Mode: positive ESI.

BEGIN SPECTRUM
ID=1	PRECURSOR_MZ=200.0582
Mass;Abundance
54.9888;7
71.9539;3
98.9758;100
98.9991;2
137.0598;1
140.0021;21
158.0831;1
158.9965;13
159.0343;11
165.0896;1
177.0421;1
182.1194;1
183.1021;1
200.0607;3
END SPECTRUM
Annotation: Probably not a sample metabolite as such: calcium adduct ion, CaC7H14NO3+. Estimated probability 0.58. Retention 251 s.

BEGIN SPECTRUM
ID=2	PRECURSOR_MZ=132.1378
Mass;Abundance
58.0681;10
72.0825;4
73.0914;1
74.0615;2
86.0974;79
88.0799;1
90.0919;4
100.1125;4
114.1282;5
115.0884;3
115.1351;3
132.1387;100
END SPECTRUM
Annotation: Ion C7H18NO+, likely [M+H]+ of C7H17NO; structure open. Likely class: Organonitrogen compounds. Estimated probability 0.78. Retention 246 s.
Structure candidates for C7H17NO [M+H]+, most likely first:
  N-methyl-N-propylpropan-1-amine oxide, CCC[N+](C)([O-])CCC (in silico), p=13%
  none of these, p=87%
Assigned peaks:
  132.1387 C7H18NO+ (precursor)
  114.1282 C7H16N+
  100.1125 C6H14N+
  90.0919 C4H12NO+
  86.0974 C5H12N+

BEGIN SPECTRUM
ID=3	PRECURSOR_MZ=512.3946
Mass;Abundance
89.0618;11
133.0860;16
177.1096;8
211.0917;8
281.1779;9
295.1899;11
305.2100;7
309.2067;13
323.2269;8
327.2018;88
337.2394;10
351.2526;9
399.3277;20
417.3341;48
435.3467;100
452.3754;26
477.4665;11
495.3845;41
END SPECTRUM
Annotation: Neutral losses: C2H4O2 to 452.3754. Ranked ion formulas (unconfirmed): C29H54NO6+ (62% of fragment height). If C29H54NO6+: fragment formulas: 452.3754 C27H50NO4+, 435.3467 C27H47O4+, 417.3341 C27H45O3+, 399.3277 C27H43O2+, 351.2526 C21H35O4+, 309.2067 C18H29O4+, 295.1899 C17H27O4+. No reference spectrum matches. Retention 242 s.

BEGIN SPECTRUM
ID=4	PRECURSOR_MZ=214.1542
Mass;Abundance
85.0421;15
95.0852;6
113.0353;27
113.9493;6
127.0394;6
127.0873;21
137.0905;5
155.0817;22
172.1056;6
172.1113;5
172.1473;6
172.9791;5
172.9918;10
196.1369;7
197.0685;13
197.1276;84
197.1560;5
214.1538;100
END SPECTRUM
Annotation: Ion formula probably C10H20N3O2+. This spectrum alone may not be enough to confirm it. Estimated probability 0.72. Retention 244 s.
Assigned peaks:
  214.1538 C10H20N3O2+ (precursor)
  197.1276 C10H17N2O2+
  155.0817 C7H11N2O2+
  127.0873 C6H11N2O+
  113.0353 C4H5N2O2+
  95.0852 C7H11+

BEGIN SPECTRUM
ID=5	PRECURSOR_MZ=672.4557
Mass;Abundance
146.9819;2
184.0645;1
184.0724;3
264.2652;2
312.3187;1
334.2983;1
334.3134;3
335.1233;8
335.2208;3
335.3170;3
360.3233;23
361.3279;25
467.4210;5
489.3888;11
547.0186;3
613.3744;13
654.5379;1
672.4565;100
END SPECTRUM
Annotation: Ion formula probably C34H68NNaO8P+. Estimated probability 0.52. Retention 263 s.
Assigned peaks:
  672.4565 C34H68NNaO8P+ (precursor)
  489.3888 C29H54NaO4+
  264.2652 C16H35NNa+
  146.9819 C2H5NaO4P+

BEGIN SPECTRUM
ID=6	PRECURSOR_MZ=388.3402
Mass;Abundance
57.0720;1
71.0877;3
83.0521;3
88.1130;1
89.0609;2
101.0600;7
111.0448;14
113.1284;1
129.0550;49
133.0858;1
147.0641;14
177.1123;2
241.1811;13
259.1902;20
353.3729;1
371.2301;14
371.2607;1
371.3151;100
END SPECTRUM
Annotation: [M+NH4]+ of C22H42O4, probably Di(2-ethylhexyl) adipate, CCCCC(CC)COC(=O)CCCCC(=O)OCC(CC)CCCC. Estimated probability 0.84. Retention 249 s.
Structure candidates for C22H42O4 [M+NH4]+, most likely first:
  Di(2-ethylhexyl) adipate, CCCCC(CC)COC(=O)CCCCC(=O)OCC(CC)CCCC, p=84%
  Dioctyl adipate, CCCCCCCCOC(=O)CCCCC(=O)OCCCCCCCC, p=7%
  none of these, p=9%
Assigned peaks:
  371.3151 C22H43O4+
  259.1902 C14H27O4+ (piece *OC(=O)CCCCC(=O)OCC(CC)CCCC)
  147.0641 C6H11O4+
  129.0550 C6H9O3+
  111.0448 C6H7O2+
  101.0600 C5H9O2+

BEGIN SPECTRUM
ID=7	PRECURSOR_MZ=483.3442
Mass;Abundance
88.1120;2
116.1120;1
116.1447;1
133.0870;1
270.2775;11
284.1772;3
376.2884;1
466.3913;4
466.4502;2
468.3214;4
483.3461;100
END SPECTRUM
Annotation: The ion is C29H48NaO4+. Another ion of the same compound would help confirm this. Retention 260 s.

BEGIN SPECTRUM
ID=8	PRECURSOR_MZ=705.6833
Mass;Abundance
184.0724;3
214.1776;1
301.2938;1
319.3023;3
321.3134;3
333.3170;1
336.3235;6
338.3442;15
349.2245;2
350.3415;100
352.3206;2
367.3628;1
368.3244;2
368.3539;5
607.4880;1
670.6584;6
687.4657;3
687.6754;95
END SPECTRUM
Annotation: Neutral losses: H2O to 687.6754. Ranked ion formulas (unconfirmed): C45H89N2O3+ (62% of fragment height). If right, neutral C45H88N2O3, [M+H]+. If C45H89N2O3+: peaks explained: 687.6754 C45H87N2O2+, 368.3539 C23H46NO2+, 350.3415 C23H44NO+, 336.3235 C22H42NO+. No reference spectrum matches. Retention 266 s.

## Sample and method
Sample origin: Homo sapiens
Study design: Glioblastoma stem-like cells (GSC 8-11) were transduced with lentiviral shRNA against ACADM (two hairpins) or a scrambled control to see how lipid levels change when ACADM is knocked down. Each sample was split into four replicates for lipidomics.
Strain: GSC 8-11
Material: cultured cells
Genotype: ACADM knockdown (shACADM6)
Title: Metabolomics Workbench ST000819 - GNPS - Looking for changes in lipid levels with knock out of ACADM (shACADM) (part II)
